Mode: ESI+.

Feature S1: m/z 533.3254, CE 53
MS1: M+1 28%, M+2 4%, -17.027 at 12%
(55.055 : 0.15) C4H7+
(67.054 : 0.28) C5H7+
(79.054 : 0.24) C6H7+
(81.070 : 0.22) C6H9+
(91.054 : 0.46) C7H7+
(92.058 : 0.14)
(93.070 : 0.20) C7H9+
(95.049 : 0.11) C6H7O+
(95.086 : 0.16) C7H11+
(105.070 : 0.39) C8H9+
(106.073 : 0.16)
(107.086 : 0.14) C8H11+
(108.012 : 0.12) C2H6NO2S+
(117.070 : 0.10) C9H9+
(119.086 : 0.18) C9H11+
(126.022 : 0.90) C2H8NO3S+
(129.071 : 0.10)
(159.117 : 0.13) C12H15+
(463.271 : 0.12)
(481.282 : 1.00)
(499.292 : 0.60)
(517.303 : 0.66)
Assignment: Best ion formula, uncertain: C26H49N2O7S+. Retention 5.7 min.

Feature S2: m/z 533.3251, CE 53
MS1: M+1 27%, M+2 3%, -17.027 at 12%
(55.055 : 0.12) C4H7+
(67.054 : 0.27) C5H7+
(79.054 : 0.25) C6H7+
(81.070 : 0.23) C6H9+
(91.054 : 0.48) C7H7+
(92.058 : 0.15)
(93.070 : 0.20) C7H9+
(95.049 : 0.13) C6H7O+
(95.086 : 0.19) C7H11+
(105.070 : 0.41) C8H9+
(106.073 : 0.14)
(107.085 : 0.12) C8H11+
(108.012 : 0.15) C2H6NO2S+
(119.086 : 0.18) C9H11+
(126.022 : 0.98) C2H8NO3S+
(128.062 : 0.10) C10H8+•
(129.071 : 0.11)
(131.086 : 0.13) C10H11+
(463.270 : 0.10)
(481.281 : 1.00)
(499.293 : 0.54)
(517.303 : 0.65)
Assignment: Best ion formula, uncertain: C26H49N2O7S+. Retention 5.3 min.

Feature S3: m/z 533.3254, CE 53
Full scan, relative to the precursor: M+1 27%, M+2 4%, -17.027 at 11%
(55.055 : 0.19) C4H7+
(67.054 : 0.23) C5H7+
(79.054 : 0.24) C6H7+
(81.070 : 0.15) C6H9+
(91.054 : 0.37) C7H7+
(93.070 : 0.16) C7H9+
(95.086 : 0.15) C7H11+
(105.070 : 0.39) C8H9+
(106.074 : 0.11)
(107.086 : 0.16) C8H11+
(117.070 : 0.11) C9H9+
(119.086 : 0.20) C9H11+
(126.022 : 0.83) C2H8NO3S+
(129.070 : 0.12) C10H9+
(133.101 : 0.11) C10H13+
(145.101 : 0.15) C11H13+
(158.105 : 0.10)
(159.118 : 0.12) C12H15+
(185.175 : 0.11)
(481.282 : 1.00)
(499.291 : 0.41)
(517.301 : 0.61)
Assignment: Best ion formula, uncertain: C26H49N2O7S+. Retention 4.9 min.

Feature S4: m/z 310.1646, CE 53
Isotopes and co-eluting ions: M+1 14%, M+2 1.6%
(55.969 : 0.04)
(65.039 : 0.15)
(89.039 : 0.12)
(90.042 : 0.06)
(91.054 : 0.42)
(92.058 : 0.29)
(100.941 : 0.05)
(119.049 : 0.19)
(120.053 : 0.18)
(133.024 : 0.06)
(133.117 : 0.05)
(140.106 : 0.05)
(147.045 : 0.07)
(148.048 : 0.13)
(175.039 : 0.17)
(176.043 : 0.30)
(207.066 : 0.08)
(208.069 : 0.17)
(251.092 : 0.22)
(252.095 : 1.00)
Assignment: Best ion formula, uncertain: C16H24NO5+. Some main peaks are unassigned, so the spectrum may be mixed. Retention 5.0 min.

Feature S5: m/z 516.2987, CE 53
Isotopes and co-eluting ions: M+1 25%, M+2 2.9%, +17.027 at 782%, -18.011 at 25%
(55.055 : 0.12) C4H7+
(67.055 : 0.15) C5H7+
(79.054 : 0.15) C6H7+
(80.058 : 0.07)
(81.070 : 0.14) C6H9+
(91.054 : 0.29) C7H7+
(92.003 : 0.30)
(93.070 : 0.17) C7H9+
(95.049 : 0.13) C6H7O+
(95.085 : 0.07) C7H11+
(105.070 : 0.26) C8H9+
(106.073 : 0.09)
(107.085 : 0.07) C8H11+
(108.011 : 0.09) C2H6NO2S+
(119.086 : 0.13) C9H11+
(126.022 : 0.64) C2H8NO3S+
(133.101 : 0.07) C10H13+
(145.101 : 0.09) C11H13+
(159.117 : 0.07) C12H15+
(463.272 : 0.17) C23H43O7S+
(481.281 : 1.00)
(499.292 : 0.25)
Assignment: Ion formula C26H46NO7S+; adduct and structure open. Retention 5.5 min.

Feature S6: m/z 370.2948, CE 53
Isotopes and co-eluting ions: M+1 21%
(55.055 : 0.04) C4H7+
(57.034 : 0.06) C3H5O+
(60.081 : 0.10) C3H10N+
(85.029 : 1.00) C4H5O2+
(86.032 : 0.22)
(92.002 : 0.05)
Assignment: C21H40NO4+; most likely C21H40NO4 as [M]+. No structure assigned. Retention 5.3 min.

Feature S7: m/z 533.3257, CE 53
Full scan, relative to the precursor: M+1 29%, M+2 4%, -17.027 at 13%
(55.055 : 0.18) C4H7+
(67.054 : 0.29) C5H7+
(79.054 : 0.29) C6H7+
(81.070 : 0.26) C6H9+
(91.054 : 0.49) C7H7+
(92.058 : 0.13)
(93.070 : 0.20) C7H9+
(95.049 : 0.15) C6H7O+
(95.086 : 0.18) C7H11+
(105.070 : 0.45) C8H9+
(107.086 : 0.15) C8H11+
(117.070 : 0.14) C9H9+
(119.086 : 0.23) C9H11+
(126.022 : 0.57) C2H8NO3S+
(128.018 : 0.41)
(128.062 : 0.11) C10H8+•
(129.070 : 0.15) C10H9+
(145.102 : 0.17) C11H13+
(159.118 : 0.18) C12H15+
(482.280 : 1.00) C25H42N2O5S+•
(500.292 : 0.68) C25H44N2O6S+•
(518.302 : 0.68) C25H46N2O7S+•
Assignment: [M+NH4]+ of C26H45NO7S; a weak lead is Taurocholic acid, CC(CCC(=O)NCCS(=O)(=O)O)C1CCC2C3C(O)CC4CC(O)CCC4(C)C3CC(O)C12C or something close to it. Retention 5.5 min.

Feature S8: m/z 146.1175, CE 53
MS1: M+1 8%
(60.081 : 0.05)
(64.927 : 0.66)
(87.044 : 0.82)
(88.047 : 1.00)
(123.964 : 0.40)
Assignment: Ion formula C7H16NO2+; adduct and structure open. Some main peaks are unassigned, so the spectrum may be mixed. Retention 5.6 min.

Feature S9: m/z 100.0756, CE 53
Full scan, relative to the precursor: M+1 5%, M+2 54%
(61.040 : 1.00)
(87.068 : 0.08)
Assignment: Ion formula C5H10NO+; adduct and structure open. A better scan would help confirm this. Some main peaks are unassigned, so the spectrum may be mixed. Retention 4.4 min.

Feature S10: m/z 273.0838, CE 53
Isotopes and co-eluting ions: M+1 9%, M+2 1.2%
(55.029 : 0.11) C2H3N2+
(82.040 : 0.06) C3H4N3+
(94.040 : 0.07) C4H4N3+
(110.035 : 0.17) C4H4N3O+
(111.039 : 0.08)
(119.036 : 0.10) C5H3N4+
(120.039 : 0.07)
(137.046 : 1.00) C5H5N4O+
(138.050 : 0.75)
Assignment: Best ion formula, uncertain: C10H9N8O2+. Retention 4.5 min.

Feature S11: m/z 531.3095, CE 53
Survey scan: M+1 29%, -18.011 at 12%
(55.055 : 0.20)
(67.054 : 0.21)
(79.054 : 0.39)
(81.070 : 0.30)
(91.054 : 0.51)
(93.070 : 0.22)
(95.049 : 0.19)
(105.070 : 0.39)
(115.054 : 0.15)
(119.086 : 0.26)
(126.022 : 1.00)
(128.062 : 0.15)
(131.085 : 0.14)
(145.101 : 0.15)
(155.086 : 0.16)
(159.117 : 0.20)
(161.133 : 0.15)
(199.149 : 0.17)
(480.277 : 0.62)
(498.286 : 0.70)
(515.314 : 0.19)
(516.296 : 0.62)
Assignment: By mass alone: 159.117 C12H15+, 155.086 C12H11+, 145.101 C11H13+, 131.085 C10H11+, 119.086 C9H11+, 115.054 C9H7+, 105.070 C8H9+, 95.049 C6H7O+, 93.070 C7H9+, 91.054 C7H7+, 81.070 C6H9+, 79.054 C6H7+, 67.054 C5H7+, 55.055 C4H7+. Retention 4.4 min.

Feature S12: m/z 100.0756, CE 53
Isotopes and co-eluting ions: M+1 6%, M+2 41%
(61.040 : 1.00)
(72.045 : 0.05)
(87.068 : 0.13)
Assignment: C5H10NO+; most likely C5H9NO as [M+H]+. No structure assigned. Some main peaks are unassigned, so the spectrum may be mixed. Retention 5.6 min.

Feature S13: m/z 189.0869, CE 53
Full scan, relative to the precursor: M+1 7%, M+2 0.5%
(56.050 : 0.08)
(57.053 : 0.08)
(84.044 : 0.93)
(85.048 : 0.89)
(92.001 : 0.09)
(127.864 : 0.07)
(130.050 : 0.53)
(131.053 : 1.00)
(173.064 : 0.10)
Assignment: Ion formula C7H13N2O4+; adduct and structure open. Some main peaks are unassigned, so the spectrum may be mixed. Retention 4.9 min.

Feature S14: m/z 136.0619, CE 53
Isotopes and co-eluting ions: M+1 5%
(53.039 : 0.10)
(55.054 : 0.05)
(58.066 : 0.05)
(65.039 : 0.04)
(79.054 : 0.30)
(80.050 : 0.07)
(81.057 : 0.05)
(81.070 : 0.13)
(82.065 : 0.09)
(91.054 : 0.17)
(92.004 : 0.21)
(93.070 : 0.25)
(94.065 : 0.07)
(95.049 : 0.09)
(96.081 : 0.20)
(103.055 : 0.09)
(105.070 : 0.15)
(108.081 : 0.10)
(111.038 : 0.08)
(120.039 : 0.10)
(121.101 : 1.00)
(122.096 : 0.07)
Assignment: Ion formula C5H6N5+; adduct and structure open. A better scan would help confirm this. Some main peaks are unassigned, so the spectrum may be mixed. Retention 4.8 min.

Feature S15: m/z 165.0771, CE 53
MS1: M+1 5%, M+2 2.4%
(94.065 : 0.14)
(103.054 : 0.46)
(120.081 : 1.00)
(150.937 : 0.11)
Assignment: Ion formula C7H9N4O+; adduct and structure open. A better scan would help confirm this. Some main peaks are unassigned, so the spectrum may be mixed. Retention 5.7 min.

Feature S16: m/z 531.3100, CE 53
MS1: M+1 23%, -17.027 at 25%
(55.055 : 0.12) C4H7+
(67.054 : 0.11) C5H7+
(81.070 : 0.11) C6H9+
(91.054 : 0.24) C7H7+
(93.070 : 0.11) C7H9+
(95.086 : 0.11) C7H11+
(105.070 : 0.22) C8H9+
(119.086 : 0.12) C9H11+
(126.022 : 0.26) C2H8NO3S+
(128.062 : 0.14) C10H8+•
(129.070 : 0.11) C10H9+
(141.070 : 0.10) C11H9+
(143.086 : 0.14) C11H11+
(155.086 : 0.14) C12H11+
(157.101 : 0.13) C12H13+
(169.101 : 0.10) C13H13+
(197.132 : 0.11) C15H17+
(227.142 : 0.11)
(335.239 : 0.10)
(496.273 : 0.25) C26H42NO6S+
(514.284 : 1.00) C26H44NO7S+
(531.307 : 0.09) C26H47N2O7S+ (precursor)
Assignment: Best ion formula, uncertain: C26H47N2O7S+. This ion alone may not settle the call. Retention 5.7 min.

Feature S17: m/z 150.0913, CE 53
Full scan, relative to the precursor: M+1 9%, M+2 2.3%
(53.039 : 0.02) C4H5+
(56.050 : 0.01) C3H6N+
(80.050 : 0.09) C5H6N+
(92.001 : 0.03)
(94.065 : 0.03) C6H8N+
(108.044 : 0.03) C6H6NO+
(109.052 : 0.11) C6H7NO+•
(117.057 : 0.02) C8H7N+•
(120.045 : 0.04) C7H6NO+
(122.060 : 0.05) C7H8NO+
(126.055 : 0.12)
(150.092 : 1.00) C9H12NO+ (precursor)
Assignment: Ion formula C9H12NO+; adduct and structure open. Retention 5.6 min.

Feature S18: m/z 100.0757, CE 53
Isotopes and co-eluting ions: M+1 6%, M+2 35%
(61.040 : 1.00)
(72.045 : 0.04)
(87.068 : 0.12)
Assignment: C5H10NO+; most likely C5H9NO as [M+H]+. No structure assigned. Some main peaks are unassigned, so the spectrum may be mixed. Retention 4.7 min.

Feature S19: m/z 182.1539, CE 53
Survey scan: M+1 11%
(58.065 : 0.89) C3H8N+
(83.049 : 0.65) C5H7O+
(84.053 : 1.00)
(96.081 : 0.83) C6H10N+
Assignment: Ion formula C11H20NO+; adduct and structure open. Retention 5.6 min.
Possible structures for C11H19NO [M+H]+ (probability): CN1CC2CC3(CCC3)C(C1)C2O 0.07; CC1CN(C)CC2C(C)C(=O)CC12 0.04; something else 0.89

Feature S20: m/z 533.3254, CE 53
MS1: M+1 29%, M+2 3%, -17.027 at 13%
(55.055 : 0.20) C4H7+
(67.054 : 0.37) C5H7+
(79.054 : 0.34) C6H7+
(81.070 : 0.30) C6H9+
(91.054 : 0.54) C7H7+
(93.070 : 0.19) C7H9+
(95.049 : 0.19) C6H7O+
(95.086 : 0.19) C7H11+
(105.070 : 0.52) C8H9+
(107.086 : 0.14) C8H11+
(117.070 : 0.17) C9H9+
(119.085 : 0.26) C9H11+
(126.022 : 0.57) C2H8NO3S+
(128.018 : 0.49)
(129.070 : 0.14) C10H9+
(131.086 : 0.15) C10H11+
(133.101 : 0.14) C10H13+
(145.101 : 0.14) C11H13+
(159.117 : 0.18) C12H15+
(482.279 : 1.00)
(500.291 : 0.57) C25H44N2O6S+•
(518.302 : 0.68) C25H46N2O7S+•
Assignment: Best ion formula, uncertain: C26H49N2O7S+. Retention 5.6 min.

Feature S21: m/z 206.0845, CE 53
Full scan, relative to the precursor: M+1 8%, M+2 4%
(56.050 : 0.21) C3H6N+
(58.065 : 0.06) C3H8N+
(68.050 : 0.24) C4H6N+
(74.024 : 0.23) C2H4NO2+
(90.014 : 0.06)
(92.003 : 0.09)
(98.060 : 0.73) C5H8NO+
(102.055 : 0.07) C4H8NO2+
(144.066 : 1.00) C6H10NO3+
Assignment: Likely [(3S)-3-acetamido-3-carboxypropyl]-dimethylsulfanium, CC(=O)NC(CC[S+](C)C)C(=O)O (C8H16NO3S, [M]+). Retention 5.0 min.
Possible structures for C8H16NO3S [M]+ (probability): [(3S)-3-acetamido-3-carboxypropyl]-dimethylsulfanium, CC(=O)NC(CC[S+](C)C)C(=O)O 0.75; something else 0.25

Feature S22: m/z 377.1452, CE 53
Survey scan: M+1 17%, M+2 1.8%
(57.034 : 0.24) C3H5O+
(69.034 : 0.32) C4H5O+
(91.054 : 0.29) C7H7+
(91.999 : 0.17)
(92.005 : 0.27)
(95.049 : 0.22) C6H7O+
(103.054 : 0.44) C8H7+
(104.050 : 0.28) C7H6N+
(104.057 : 0.27)
(118.065 : 0.19) C8H8N+
(119.069 : 0.19)
(130.065 : 0.19) C9H8N+
(145.076 : 0.32) C9H9N2+
(170.071 : 0.17) C10H8N3+
(172.087 : 0.38) C10H10N3+
(173.090 : 0.44)
(216.076 : 0.24) C11H10N3O2+
(217.081 : 0.46)
(243.087 : 0.75) C11H15O6+
(244.091 : 1.00)
(311.277 : 0.17)
(361.168 : 0.17)
Assignment: Ion formula C17H21N4O6+; adduct and structure open. Likely class: Pteridines and derivatives. Retention 5.0 min.

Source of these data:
Organism: Mus musculus
Instrument: Thermo Q Exactive Orbitrap
Preparation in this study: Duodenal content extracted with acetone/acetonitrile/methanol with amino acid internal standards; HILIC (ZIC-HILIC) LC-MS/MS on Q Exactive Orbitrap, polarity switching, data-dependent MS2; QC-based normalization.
Material: duodenum intestinal content
Treatment: vehicle (saline)
Time: 4 h after injection
Sample: sample source: Intestinal content; treatment group: Vehicle
Project: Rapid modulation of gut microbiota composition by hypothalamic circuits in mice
